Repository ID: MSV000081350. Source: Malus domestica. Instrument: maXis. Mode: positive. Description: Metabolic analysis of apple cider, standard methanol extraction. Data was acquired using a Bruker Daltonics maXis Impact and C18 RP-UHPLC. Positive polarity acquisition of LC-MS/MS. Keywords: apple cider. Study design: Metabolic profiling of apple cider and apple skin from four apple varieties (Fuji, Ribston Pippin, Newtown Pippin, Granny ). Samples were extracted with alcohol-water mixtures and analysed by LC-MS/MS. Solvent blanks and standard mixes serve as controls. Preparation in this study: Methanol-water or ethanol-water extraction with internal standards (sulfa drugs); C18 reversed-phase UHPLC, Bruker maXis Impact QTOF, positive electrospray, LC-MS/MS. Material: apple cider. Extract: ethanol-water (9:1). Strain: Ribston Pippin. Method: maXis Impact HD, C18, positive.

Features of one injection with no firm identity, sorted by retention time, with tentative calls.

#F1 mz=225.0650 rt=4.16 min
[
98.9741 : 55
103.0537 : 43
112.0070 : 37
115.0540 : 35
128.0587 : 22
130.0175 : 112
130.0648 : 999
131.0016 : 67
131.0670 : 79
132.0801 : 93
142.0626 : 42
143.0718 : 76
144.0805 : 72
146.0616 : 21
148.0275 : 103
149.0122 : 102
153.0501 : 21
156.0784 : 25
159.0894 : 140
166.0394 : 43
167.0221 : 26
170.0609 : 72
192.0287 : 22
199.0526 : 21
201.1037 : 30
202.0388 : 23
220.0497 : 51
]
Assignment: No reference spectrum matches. Candidate ion formulas, none certain: C13H9N2O2+ (29% of fragment height). Small ions: 144.0805 C10H10N+, 130.0648 C9H8N+. Possible markers: 130.0648 (indole methylene).

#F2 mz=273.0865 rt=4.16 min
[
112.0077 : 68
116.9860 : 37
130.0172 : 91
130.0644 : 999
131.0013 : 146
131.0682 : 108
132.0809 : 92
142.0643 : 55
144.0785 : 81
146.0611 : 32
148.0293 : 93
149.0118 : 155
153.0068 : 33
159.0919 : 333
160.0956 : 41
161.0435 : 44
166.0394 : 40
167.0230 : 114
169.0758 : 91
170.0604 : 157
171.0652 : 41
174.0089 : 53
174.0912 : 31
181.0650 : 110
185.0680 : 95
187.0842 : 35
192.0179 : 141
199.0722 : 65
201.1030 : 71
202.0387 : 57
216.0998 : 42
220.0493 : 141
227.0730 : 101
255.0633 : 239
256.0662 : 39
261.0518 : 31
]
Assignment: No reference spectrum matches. No formula scored well. Small ions: 142.0643 C10H8N+, 132.0809 C9H10N+, 130.0644 C9H8N+. Possible markers: 130.0644 (indole methylene).

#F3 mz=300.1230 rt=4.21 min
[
117.0583 : 37
118.0649 : 54 C8H8N+
129.0686 : 24
130.0655 : 49 C9H8N+
131.0726 : 112 C9H9N+•
144.0804 : 130 C10H10N+
145.0873 : 40
146.0965 : 405 C10H12N+
147.0997 : 33
164.0715 : 31
172.0756 : 55 C11H10NO+
190.0861 : 999 C11H12NO2+
191.0891 : 105
258.0750 : 40 C14H12NO4+
]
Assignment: Likely formula C17H17NO4 ([M+H]+, ion C17H18NO4+). Estimated probability 0.73.

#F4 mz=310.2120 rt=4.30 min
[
83.0613 : 28
93.0442 : 33
95.0607 : 68 C5H7N2+
110.0710 : 999 C5H8N3+
111.0727 : 84
131.0005 : 106
149.0121 : 138
156.0764 : 638 C6H10N3O2+
157.0793 : 48
167.0222 : 55
193.0374 : 23
239.0404 : 24
310.2094 : 27 precursor
]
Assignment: [M+H]+ of C16H27N3O3; best candidate, uncertain: C10:0 N-Acyl Histidine, CCCCCCCCCC(=O)NC(Cc1cnc[nH]1)C(=O)O. Estimated probability 0.59.
Possible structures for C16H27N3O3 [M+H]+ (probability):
- C10:0 N-Acyl Histidine, CCCCCCCCCC(=O)NC(Cc1cnc[nH]1)C(=O)O 59%
- not listed 41%

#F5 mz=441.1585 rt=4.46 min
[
124.0869 : 377 C6H10N3+
125.0929 : 62
144.0800 : 73 C10H10N+
146.0958 : 45 C10H12N+
204.0424 : 209
240.1007 : 197
241.0999 : 48
242.1124 : 58 C10H16N3O4+
252.1050 : 46 C13H18NO2S+
254.1165 : 999
255.1217 : 287
256.1302 : 118 C14H16N4O+•
270.1120 : 974 C16H16NO3+
271.1153 : 136
272.1245 : 67
286.1052 : 107
318.0781 : 153 C16H16NO4S+
441.1583 : 265 precursor
]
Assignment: Likely formula C22H24N4O4S ([M+H]+, ion C22H25N4O4S+). Estimated probability 0.72.

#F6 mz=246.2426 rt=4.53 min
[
70.0664 : 20
88.0762 : 119 C4H10NO+
102.0918 : 60 C5H12NO+
106.0857 : 112 C4H12NO2+
116.9849 : 32
128.0206 : 20
128.9872 : 24
131.0016 : 20
149.0110 : 28
167.0172 : 19
174.9917 : 23
193.0022 : 31
202.2208 : 50
228.2306 : 196 C14H30NO+
246.2425 : 999 precursor
]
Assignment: Ion formula C14H32NO2+; adduct and structure open. This scan alone may not settle the call. Estimated probability 0.98.
Possible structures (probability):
- Myristic acid, CCCCCCCCCCCCCC(=O)O as [M+NH4]+ 30%
- 2-[decyl(2-hydroxyethyl)amino]ethanol, CCCCCCCCCCN(CCO)CCO as [M+H]+ 26%
- not listed 44%

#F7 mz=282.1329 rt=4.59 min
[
117.0585 : 29
118.0664 : 35
129.0670 : 23
130.0636 : 73
131.0723 : 151 C9H9N+•
142.0475 : 23
144.0800 : 185 C10H10N+
145.0875 : 49
146.0959 : 465 C10H12N+
147.1006 : 24
149.0103 : 71
153.0414 : 40
154.0496 : 36
167.0224 : 52
172.0758 : 65 C11H10NO+
180.0641 : 23
190.0856 : 999 C11H12NO2+
191.0892 : 92
208.0959 : 347 C11H14NO3+
209.1013 : 26
224.0688 : 47
242.0776 : 52
]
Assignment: Likely formula C14H19NO5 ([M+H]+, ion C14H20NO5+). This scan alone may not settle the call. Estimated probability 0.77.

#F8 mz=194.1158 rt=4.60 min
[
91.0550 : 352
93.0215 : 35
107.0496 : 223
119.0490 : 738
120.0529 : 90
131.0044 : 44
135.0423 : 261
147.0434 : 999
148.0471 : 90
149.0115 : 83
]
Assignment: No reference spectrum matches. No formula scored well. Mass differences fit C3H9N to 135.0423.

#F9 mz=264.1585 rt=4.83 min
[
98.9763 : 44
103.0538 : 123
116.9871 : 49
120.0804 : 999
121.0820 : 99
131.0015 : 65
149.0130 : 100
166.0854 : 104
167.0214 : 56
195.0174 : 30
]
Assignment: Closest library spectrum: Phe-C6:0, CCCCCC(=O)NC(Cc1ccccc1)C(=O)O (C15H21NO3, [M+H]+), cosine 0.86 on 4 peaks; too weak to name it. Candidate ion formulas, none certain: C15H22NO3+ (49% of fragment height). The first would be C15H21NO3 as [M+H]+. If C15H22NO3+: peaks explained: 166.0854 C9H12NO2+, 120.0804 C8H10N+, 103.0538 C8H7+.

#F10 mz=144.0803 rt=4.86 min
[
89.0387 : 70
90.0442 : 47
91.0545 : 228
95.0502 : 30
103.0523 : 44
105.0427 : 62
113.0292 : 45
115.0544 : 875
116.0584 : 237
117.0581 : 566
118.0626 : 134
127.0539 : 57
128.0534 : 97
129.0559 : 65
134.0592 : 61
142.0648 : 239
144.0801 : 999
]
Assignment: Tentative composition C10H10N+. This scan alone may not settle the call.

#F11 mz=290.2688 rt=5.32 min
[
88.0773 : 160
98.9736 : 47
118.0854 : 89 C5H12NO2+
131.0007 : 51
133.0666 : 93
134.9940 : 81
140.9863 : 59
161.0154 : 69
179.0205 : 50
191.0397 : 47
242.2471 : 999 C15H32NO+
243.0505 : 92
243.2480 : 119
290.2678 : 396 precursor
]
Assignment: Tentative composition C16H36NO3+. This scan alone may not settle the call. Estimated probability 0.77.

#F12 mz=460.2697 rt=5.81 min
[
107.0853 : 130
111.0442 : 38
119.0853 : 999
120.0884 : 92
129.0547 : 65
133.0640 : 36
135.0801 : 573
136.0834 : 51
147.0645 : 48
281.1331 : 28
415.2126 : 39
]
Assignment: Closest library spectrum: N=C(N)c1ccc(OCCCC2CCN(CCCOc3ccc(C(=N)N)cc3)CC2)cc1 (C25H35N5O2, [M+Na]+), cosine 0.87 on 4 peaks; too weak to name it. No formula scored well. Small ions: 129.0547 C6H9O3+, 119.0853 C9H11+, 107.0853 C8H11+.

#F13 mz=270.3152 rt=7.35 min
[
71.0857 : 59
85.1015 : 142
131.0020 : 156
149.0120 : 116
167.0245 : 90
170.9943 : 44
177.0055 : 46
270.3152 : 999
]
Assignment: Ion formula C18H40N+; adduct and structure open.

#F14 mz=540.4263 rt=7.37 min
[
81.0683 : 23
102.0915 : 128 C5H12NO+
123.1163 : 201 C9H15+
124.1204 : 23
270.3182 : 29
283.2632 : 307 C18H35O2+
284.2666 : 63
340.3208 : 999 C21H42NO2+
341.3244 : 195
342.3234 : 28
366.3345 : 38
540.4263 : 217 precursor
]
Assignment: Likely formula C31H57NO6 ([M+H]+, ion C31H58NO6+). Estimated probability 0.81.
Possible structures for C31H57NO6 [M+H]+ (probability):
- CCCCCCCCCCCCCCCC(=O)OCCN1C(C)(C)CC(OC(=O)CCC(=O)O)CC1(C)C (in silico) 23%
- not listed 77%

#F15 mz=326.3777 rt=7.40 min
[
130.9993 : 14
167.0228 : 10
184.2081 : 18
186.2218 : 266 C12H28N+
187.2220 : 10
191.0266 : 9
326.3787 : 999 precursor
]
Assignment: Ion formula C22H48N+; adduct and structure open. This scan alone may not settle the call. Estimated probability 0.98.

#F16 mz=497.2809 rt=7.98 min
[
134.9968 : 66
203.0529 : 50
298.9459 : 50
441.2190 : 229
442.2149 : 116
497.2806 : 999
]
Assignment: Tentative composition C32H37N2O3+. This scan alone may not settle the call.
